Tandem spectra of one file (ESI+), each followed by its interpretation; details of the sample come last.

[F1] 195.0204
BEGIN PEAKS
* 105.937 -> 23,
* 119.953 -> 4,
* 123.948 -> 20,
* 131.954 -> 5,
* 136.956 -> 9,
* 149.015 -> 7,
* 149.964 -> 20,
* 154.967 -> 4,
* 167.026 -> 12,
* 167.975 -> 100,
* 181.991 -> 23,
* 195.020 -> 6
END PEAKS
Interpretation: Likely inorganic or metal-containing ion. Estimated probability 0.80. Eluted at 8.0 min.

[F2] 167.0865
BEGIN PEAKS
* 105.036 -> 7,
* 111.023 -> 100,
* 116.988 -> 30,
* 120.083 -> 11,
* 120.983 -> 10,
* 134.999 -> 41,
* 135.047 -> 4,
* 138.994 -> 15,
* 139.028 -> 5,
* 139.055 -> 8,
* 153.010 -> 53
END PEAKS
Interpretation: Probably not a sample metabolite as such: calcium adduct ion, CaC7H15N2+. Estimated probability 0.69. Eluted at 8.4 min.

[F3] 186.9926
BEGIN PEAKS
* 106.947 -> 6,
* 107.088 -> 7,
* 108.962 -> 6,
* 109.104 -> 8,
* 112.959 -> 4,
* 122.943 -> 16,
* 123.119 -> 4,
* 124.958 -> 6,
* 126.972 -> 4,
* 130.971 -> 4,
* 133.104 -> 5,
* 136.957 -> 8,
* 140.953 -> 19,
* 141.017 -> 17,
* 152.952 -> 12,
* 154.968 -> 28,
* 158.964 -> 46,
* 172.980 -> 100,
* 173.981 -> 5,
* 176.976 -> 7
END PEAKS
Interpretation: Likely inorganic or metal-containing ion. Estimated probability 0.80. Eluted at 9.7 min.

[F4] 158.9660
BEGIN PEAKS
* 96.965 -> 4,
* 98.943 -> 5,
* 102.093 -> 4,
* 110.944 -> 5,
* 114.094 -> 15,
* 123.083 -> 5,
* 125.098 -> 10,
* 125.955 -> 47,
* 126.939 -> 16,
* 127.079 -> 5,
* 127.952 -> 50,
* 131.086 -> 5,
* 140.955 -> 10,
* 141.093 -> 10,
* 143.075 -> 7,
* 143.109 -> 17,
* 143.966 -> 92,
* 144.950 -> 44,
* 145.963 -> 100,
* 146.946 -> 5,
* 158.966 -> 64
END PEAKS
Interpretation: Likely inorganic or metal-containing ion. Estimated probability 0.80. Eluted at 9.4 min.

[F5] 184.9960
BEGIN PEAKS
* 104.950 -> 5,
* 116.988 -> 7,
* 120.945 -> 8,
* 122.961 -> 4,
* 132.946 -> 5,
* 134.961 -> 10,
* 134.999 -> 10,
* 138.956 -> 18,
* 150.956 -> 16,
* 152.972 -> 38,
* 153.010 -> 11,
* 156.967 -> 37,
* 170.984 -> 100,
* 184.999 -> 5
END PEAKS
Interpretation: Likely inorganic or metal-containing ion. Estimated probability 0.80. Eluted at 9.9 min.

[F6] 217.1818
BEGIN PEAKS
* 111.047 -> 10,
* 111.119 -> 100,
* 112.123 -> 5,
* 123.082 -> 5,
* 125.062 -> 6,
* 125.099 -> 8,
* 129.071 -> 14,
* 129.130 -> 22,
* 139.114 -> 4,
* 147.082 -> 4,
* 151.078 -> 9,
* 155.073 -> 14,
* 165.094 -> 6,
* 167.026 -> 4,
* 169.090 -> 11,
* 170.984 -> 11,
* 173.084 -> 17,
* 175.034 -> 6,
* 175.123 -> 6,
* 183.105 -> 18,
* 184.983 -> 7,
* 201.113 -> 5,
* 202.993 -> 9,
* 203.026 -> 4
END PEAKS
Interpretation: Best ion formula, uncertain: C12H25O3+. The call may need more than this one scan. Some main peaks are unassigned, so the spectrum may be mixed. Eluted at 8.1 min.

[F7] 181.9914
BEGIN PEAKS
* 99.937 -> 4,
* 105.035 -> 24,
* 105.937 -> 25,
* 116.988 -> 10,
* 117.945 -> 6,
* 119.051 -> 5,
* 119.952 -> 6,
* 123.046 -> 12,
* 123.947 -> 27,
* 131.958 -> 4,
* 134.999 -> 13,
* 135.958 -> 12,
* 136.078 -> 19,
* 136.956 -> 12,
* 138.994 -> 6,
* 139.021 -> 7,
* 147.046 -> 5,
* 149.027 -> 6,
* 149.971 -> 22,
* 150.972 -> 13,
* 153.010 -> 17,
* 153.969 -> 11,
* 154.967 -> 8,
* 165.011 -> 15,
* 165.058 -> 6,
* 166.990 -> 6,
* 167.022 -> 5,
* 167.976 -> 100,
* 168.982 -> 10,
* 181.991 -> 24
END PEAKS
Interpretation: Probably not a sample metabolite as such: calcium adduct ion, CaC6H7N2Cl+. Estimated probability 0.67. Eluted at 9.3 min.

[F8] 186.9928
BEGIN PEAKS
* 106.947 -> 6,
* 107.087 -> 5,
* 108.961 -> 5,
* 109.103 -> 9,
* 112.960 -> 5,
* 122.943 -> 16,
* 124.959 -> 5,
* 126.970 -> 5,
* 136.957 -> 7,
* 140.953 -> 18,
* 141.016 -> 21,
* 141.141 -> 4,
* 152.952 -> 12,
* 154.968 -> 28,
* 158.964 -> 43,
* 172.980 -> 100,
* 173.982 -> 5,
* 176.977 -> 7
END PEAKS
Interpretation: Likely inorganic or metal-containing ion. Estimated probability 0.80. Eluted at 10.3 min.

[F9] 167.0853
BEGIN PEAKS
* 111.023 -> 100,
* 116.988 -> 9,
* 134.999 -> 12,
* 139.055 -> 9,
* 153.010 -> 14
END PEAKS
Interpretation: Probably not a sample metabolite as such: calcium adduct ion, CaC7H15N2+. Estimated probability 0.69. Eluted at 10.2 min.

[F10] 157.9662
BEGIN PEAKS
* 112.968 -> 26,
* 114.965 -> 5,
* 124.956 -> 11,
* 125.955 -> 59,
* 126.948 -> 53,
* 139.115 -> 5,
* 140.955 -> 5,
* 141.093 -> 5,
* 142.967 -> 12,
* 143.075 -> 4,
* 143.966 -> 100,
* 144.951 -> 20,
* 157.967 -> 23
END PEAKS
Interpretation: Likely inorganic or metal-containing ion. Estimated probability 0.80. Eluted at 10.5 min.

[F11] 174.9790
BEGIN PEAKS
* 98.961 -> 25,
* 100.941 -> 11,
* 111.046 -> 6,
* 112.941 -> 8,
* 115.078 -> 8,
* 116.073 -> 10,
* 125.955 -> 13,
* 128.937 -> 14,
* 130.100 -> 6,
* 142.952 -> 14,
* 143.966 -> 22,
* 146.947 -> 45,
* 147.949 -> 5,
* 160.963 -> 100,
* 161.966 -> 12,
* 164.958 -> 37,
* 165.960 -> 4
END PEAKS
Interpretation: Likely inorganic or metal-containing ion. Estimated probability 0.80. Eluted at 9.4 min.

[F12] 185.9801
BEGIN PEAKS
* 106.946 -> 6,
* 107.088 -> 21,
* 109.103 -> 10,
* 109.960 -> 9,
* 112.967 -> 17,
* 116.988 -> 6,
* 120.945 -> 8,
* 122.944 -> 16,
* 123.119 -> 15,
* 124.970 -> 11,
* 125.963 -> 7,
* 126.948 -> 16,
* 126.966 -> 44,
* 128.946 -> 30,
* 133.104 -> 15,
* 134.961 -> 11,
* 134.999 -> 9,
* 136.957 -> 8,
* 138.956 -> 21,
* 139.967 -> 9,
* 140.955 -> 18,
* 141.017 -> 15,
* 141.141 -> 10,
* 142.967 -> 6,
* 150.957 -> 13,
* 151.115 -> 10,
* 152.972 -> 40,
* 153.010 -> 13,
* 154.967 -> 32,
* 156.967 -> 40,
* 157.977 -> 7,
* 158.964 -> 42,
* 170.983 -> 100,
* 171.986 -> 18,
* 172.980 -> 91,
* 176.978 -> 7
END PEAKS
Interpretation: Likely inorganic or metal-containing ion. Estimated probability 0.65. Eluted at 10.5 min.

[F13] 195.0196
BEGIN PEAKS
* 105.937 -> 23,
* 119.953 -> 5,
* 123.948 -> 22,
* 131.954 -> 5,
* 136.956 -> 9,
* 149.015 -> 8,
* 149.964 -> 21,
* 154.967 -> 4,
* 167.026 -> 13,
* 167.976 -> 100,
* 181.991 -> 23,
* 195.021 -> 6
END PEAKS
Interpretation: Likely inorganic or metal-containing ion. Estimated probability 0.80. Eluted at 9.0 min.

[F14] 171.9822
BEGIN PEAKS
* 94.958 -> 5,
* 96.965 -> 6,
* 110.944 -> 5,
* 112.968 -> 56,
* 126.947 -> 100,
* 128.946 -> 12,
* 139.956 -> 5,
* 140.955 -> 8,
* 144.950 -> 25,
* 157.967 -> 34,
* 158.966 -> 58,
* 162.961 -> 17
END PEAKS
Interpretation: Likely inorganic or metal-containing ion. Estimated probability 0.80. Eluted at 10.3 min.

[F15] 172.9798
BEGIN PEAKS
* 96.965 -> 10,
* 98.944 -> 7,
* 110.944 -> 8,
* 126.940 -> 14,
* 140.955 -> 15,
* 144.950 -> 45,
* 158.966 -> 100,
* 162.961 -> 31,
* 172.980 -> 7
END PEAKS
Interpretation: Likely inorganic or metal-containing ion. Estimated probability 0.80. Eluted at 10.1 min.

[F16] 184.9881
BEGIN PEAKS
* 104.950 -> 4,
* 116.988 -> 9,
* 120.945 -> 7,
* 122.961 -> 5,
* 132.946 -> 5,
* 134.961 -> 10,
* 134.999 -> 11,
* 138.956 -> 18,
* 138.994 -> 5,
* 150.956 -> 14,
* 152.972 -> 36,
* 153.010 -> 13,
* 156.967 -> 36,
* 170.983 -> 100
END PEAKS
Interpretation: Likely inorganic or metal-containing ion. Estimated probability 0.65. Eluted at 10.2 min.

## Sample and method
Instrument: Bruker qTOF
Preparation in this study: 1 micromolar amino acid standard mix analysed on a Bruker HD qTOF.
Study design: A 1 micromolar amino acid standard mix was measured on a Bruker qTOF mass spectrometer, likely as a reference dataset for GNPS. There is no biological comparison.
Material: amino acid standard mix, 1 micromolar
Run type: standard
Data set: amino acid standard
Accession: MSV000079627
